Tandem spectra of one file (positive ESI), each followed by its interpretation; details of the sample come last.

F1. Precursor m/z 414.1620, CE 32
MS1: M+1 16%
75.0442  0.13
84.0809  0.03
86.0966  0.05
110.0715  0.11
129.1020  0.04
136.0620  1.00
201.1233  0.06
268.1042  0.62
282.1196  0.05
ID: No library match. Candidate ion formulas, none certain: C16H24N5O8+ (97% of fragment height). If right, neutral C16H23N5O8, [M+H]+. If C16H24N5O8+: fragments: 268.1042 C10H14N5O4+, 201.1233 C9H17N2O3+, 136.0620 C5H6N5+, 129.1020 C6H13N2O+, 110.0715 C5H8N3+, 86.0966 C5H12N+, 75.0442 C3H7O2+. Mass differences fit C6H10O4 to 268.1042. It comes off at 3.9 min.

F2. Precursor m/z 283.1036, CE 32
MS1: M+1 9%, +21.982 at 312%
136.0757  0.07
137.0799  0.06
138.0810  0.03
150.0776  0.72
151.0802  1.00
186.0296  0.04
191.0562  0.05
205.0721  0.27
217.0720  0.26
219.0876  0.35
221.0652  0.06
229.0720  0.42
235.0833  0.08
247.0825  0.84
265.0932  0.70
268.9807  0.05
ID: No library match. No confident formula. Mass differences fit H2O to 265.0932, 2 H2O to 247.0825, 3 H2O to 229.0720, CH2O2 + H2O to 219.0876. Low-mass fragments fit 150.0776 C6H8N5+, 136.0757 C8H10NO+. It comes off at 3.9 min.

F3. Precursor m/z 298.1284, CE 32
60.0444  0.21 C2H6NO+
70.0652  0.09 C4H8N+
73.0465  0.11
74.0596  0.05 C3H8NO+
84.0442  0.11 C4H6NO+
86.0963  0.04 C5H12N+
87.0313  0.04
91.0549  0.12 C7H7+
110.0719  0.05
116.0707  0.14 C5H10NO2+ (C9H10O4 lost)
120.0808  0.26 C8H10N+ (C6H10O6 lost)
130.0655  0.08 C9H8N+ (C5H12O6 lost)
131.0565  0.12
132.0808  0.12 C9H10N+ (C5H10O6 lost)
144.0808  0.09 C10H10N+ (C4H10O6 lost)
156.0797  0.14
166.0861  0.09 C9H12NO2+ (C5H8O4 lost)
198.0912  0.10 C13H12NO+ (CH8O5 lost)
216.1015  0.17 C13H14NO2+ (CH6O4 lost)
226.0430  0.07
234.1125  0.74 C13H16NO3+ (CH2O2 + H2O lost)
244.0958  0.06
252.1219  0.12
262.1076  0.82 C14H16NO4+ (2 H2O lost)
265.0209  0.10
266.0196  0.18
267.0009  0.06
267.9961  0.22
280.1183  1.00 C14H18NO5+ (H2O lost)
280.1842  0.07
281.0518  0.25
282.0517  0.42
283.0351  0.16
284.0309  0.55
287.1768  0.05
295.1586  0.05
ID: Ion formula probably C14H20NO6+. The spectrum may be mixed. It comes off at 3.9 min.

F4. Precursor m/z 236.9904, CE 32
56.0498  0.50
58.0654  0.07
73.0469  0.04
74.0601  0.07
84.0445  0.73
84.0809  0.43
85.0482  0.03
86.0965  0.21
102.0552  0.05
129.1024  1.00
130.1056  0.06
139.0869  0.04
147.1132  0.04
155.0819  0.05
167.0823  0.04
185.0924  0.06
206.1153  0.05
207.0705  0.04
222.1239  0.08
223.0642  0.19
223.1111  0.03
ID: Reads as siloxane background ion. This scan alone may not settle the call. The spectrum may be mixed. It comes off at 3.9 min.

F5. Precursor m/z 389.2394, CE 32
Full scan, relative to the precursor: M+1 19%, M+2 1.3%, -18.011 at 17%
84.0446  0.04
84.0809  0.24 C5H10N+
129.1024  1.00 C6H13N2O+
222.1239  0.09
240.1342  0.47 C11H18N3O3+ (C6H15NO3 lost)
258.1446  0.08 C11H20N3O4+ (C6H13NO2 lost)
260.1972  0.07 C12H26N3O3+ (C5H7NO3 lost)
371.2287  0.23 C17H31N4O5+ (H2O lost)
389.2399  0.19 C17H33N4O6+ (precursor)
ID: [M+H]+ of C17H32N4O6; a weak lead is Glu-Lys-Leu, CC(C)CC(NC(=O)C(CCCCN)NC(=O)C(N)CCC(=O)O)C(=O)O or something close to it. Class: Polypeptides. It comes off at 3.9 min.
Possible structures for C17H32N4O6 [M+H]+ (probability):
  Glu-Lys-Leu, CC(C)CC(NC(=O)C(CCCCN)NC(=O)C(N)CCC(=O)O)C(=O)O (9%)
  Glu-Lys-Ile, CCC(C)C(NC(=O)C(CCCCN)NC(=O)C(N)CCC(=O)O)C(=O)O (5%)
  not listed (86%)

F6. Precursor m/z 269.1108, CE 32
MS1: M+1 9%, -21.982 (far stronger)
154.0839  0.07 C6H13NNaO2+ (C4H5NO3 lost)
156.0269  0.47 C4H7NNaO4+ (C6H11NO lost)
269.1106  1.00 C10H18N2NaO5+ (precursor)
ID: [M+Na]+ of C10H18N2O5; a weak lead is aspartylleucine, CC(C)CC(NC(=O)C(N)CC(=O)O)C(=O)O or something close to it. Class: Carboxylic acids and derivatives. It comes off at 3.9 min.
Possible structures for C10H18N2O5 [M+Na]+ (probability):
  aspartylleucine, CC(C)CC(NC(=O)C(N)CC(=O)O)C(=O)O (16%)
  Ile-Asp, CCC(C)C(N)C(=O)NC(CC(=O)O)C(=O)O (10%)
  Leu-Asp, CC(C)CC(N)C(=O)NC(CC(=O)O)C(=O)O (5%)
  Asp-Ile, CCC(C)C(NC(=O)C(N)CC(=O)O)C(=O)O (5%)
  not listed (64%)

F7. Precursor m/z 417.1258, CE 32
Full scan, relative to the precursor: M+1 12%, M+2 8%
70.0652  0.61 C4H8N+
84.0445  0.05 C4H6NO+
84.0804  0.04 C5H10N+
86.0963  0.03 C5H12N+
98.0601  0.03 C5H8NO+
110.0719  0.04 C5H8N3+
124.0763  0.06 C7H10NO+
126.0370  0.25 C6H8NS+
129.1018  0.06 C6H13N2O+
139.0868  0.09 C7H11N2O+
152.0709  0.05 C8H10NO2+
154.0319  0.09 C7H8NOS+
167.0819  0.04 C8H11N2O2+
171.0591  0.02
199.0532  0.10 C8H11N2O2S+
204.1128  0.09 C11H14N3O+
217.0652  0.08
219.0324  0.02
219.0799  0.30
222.1252  0.03
250.1171  0.12
264.1333  0.08
275.0521  0.04 C10H15N2O3S2+ (C6H10N2O2 lost)
292.0794  0.04 C10H18N3O3S2+ (C6H7NO2 lost)
296.1064  0.32 C13H18N3O3S+ (C3H7NO2S lost)
298.1195  0.02
303.0462  0.02
316.1319  0.09 C13H22N3O4S+ (C3H3NOS lost)
320.0739  0.09 C11H18N3O4S2+ (C5H7NO lost)
371.1211  0.03 C15H23N4O3S2+ (CH2O2 lost)
372.1041  0.63 C15H22N3O4S2+ (CH3NO lost)
389.1307  0.03 C15H25N4O4S2+ (CO lost)
399.1194  0.03
400.0996  0.26 C16H22N3O5S2+ (NH3 lost)
417.1256  1.00 C16H25N4O5S2+ (precursor)
ID: C16H25N4O5S2+; most likely C16H24N4O5S2 as [M+H]+. No structure assigned. It comes off at 3.9 min.
Possible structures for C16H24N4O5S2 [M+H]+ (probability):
  NC1CSSCC(C(=O)O)NC(=O)C2CCCN2C(=O)C2CCCN2C1=O (in silico) (12%)
  not listed (88%)

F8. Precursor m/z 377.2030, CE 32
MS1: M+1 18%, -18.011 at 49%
70.0290  0.04 C3H4NO+
70.0657  0.08 C4H8N+
74.0607  0.05 C3H8NO+
84.0443  0.09 C4H6NO+
84.0811  0.27 C5H10N+
86.0966  0.06 C5H12N+
102.0560  0.07 C4H8NO2+
110.0714  0.13 C5H8N3+
129.1019  0.28 C6H13N2O+
130.0667  0.10
130.0870  0.31 C6H12NO2+
140.0705  0.13 C7H10NO2+
147.1125  0.56 C6H15N2O2+
168.0649  0.06 C8H10NO3+
203.1013  0.30
231.0985  0.10 C9H15N2O5+ (C6H14N2O2 lost)
240.1355  0.04
258.1468  0.12
333.1720  0.06
377.2045  1.00 C15H29N4O7+ (precursor)
ID: [M+H]+ of C15H28N4O7; a weak lead is TEK, CC(O)C(N)C(=O)NC(CCC(=O)O)C(=O)NC(CCCCN)C(=O)O or something close to it. Class: Polypeptides. It comes off at 3.9 min.
Possible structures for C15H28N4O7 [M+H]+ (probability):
  TEK, CC(O)C(N)C(=O)NC(CCC(=O)O)C(=O)NC(CCCCN)C(=O)O (30%)
  not listed (70%)

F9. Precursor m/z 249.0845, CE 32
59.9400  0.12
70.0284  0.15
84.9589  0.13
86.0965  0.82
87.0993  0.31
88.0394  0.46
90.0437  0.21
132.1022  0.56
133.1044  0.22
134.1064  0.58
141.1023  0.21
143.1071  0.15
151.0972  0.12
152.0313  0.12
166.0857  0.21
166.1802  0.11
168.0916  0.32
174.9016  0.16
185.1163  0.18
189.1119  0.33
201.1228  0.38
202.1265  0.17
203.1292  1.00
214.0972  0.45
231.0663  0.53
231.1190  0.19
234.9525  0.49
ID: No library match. No confident formula. Low-mass fragments fit 141.1023 C7H13N2O+, 88.0394 C3H6NO2+, 86.0965 C5H12N+, 70.0284 C3H4NO+. The spectrum may be mixed. It comes off at 4.0 min.

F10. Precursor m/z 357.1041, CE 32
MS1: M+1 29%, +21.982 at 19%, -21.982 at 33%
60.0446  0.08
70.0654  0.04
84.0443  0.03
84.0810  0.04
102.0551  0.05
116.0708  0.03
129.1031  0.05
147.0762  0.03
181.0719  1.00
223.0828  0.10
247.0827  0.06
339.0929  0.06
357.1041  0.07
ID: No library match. Candidate ion formulas, none certain: C13H17N4O8+ (95% of fragment height). If right, neutral C13H16N4O8, [M+H]+. If C13H17N4O8+: assigned ions: 339.0929 C13H15N4O7+, 247.0827 C11H11N4O3+, 223.0828 C9H11N4O3+, 181.0719 C7H9N4O2+, 129.1031 C6H13N2O+, 102.0551 C4H8NO2+, 84.0810 C5H10N+, 70.0654 C4H8N+, 60.0446 C2H6NO+. Mass differences fit C6H8O6 to 181.0719. It comes off at 4.0 min.

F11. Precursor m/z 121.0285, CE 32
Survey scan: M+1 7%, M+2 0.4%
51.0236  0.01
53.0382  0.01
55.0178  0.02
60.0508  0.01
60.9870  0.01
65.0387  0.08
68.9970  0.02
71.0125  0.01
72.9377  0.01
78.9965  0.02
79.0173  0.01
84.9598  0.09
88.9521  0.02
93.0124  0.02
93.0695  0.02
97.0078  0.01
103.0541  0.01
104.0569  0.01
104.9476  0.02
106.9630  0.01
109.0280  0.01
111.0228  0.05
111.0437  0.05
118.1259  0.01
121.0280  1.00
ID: Ion formula probably C7H5O2+. It comes off at 4.0 min.

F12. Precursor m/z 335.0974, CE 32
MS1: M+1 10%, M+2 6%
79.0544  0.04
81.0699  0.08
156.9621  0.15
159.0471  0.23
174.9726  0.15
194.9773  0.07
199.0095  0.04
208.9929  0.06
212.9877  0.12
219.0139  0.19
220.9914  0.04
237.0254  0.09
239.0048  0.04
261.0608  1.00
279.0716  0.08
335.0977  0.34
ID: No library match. Candidate ion formulas, none certain: C10H21N2NaO7P+ (81% of fragment height); C14H23O5S2+ (74% of fragment height). Low-mass fragments fit 81.0699 C6H9+. It comes off at 4.0 min.

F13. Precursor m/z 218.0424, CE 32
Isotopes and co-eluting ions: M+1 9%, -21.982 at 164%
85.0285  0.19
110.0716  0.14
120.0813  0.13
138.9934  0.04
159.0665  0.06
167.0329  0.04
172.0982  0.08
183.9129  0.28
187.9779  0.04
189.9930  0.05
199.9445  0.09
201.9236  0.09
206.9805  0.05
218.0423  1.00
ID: The ion is C9H9NNaO4+. This ion alone may not settle the call. It comes off at 4.0 min.

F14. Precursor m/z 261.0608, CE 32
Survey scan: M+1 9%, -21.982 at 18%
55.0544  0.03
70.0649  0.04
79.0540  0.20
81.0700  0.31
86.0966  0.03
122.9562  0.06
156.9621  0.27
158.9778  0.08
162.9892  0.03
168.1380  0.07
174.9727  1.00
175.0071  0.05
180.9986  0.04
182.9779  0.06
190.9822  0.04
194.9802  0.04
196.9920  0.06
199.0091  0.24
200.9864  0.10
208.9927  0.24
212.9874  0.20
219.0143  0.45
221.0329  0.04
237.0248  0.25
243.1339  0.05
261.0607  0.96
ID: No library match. No confident formula. Mass differences fit C3H6 to 219.0143. It comes off at 4.0 min.

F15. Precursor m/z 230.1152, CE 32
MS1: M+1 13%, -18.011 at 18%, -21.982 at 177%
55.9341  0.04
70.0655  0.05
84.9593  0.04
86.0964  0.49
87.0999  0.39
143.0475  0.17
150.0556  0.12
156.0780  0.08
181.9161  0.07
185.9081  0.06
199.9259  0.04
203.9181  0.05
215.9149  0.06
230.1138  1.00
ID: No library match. No confident formula. Low-mass fragments fit 86.0964 C5H12N+, 70.0655 C4H8N+. It comes off at 4.0 min.

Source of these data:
Organism or sample type: Homo sapiens
Mass spectrometer: Thermo Q Exactive HF-X Orbitrap
Clinical group: normal semen quality
Material: seminal plasma
Birth outcome: Live birth
Sample: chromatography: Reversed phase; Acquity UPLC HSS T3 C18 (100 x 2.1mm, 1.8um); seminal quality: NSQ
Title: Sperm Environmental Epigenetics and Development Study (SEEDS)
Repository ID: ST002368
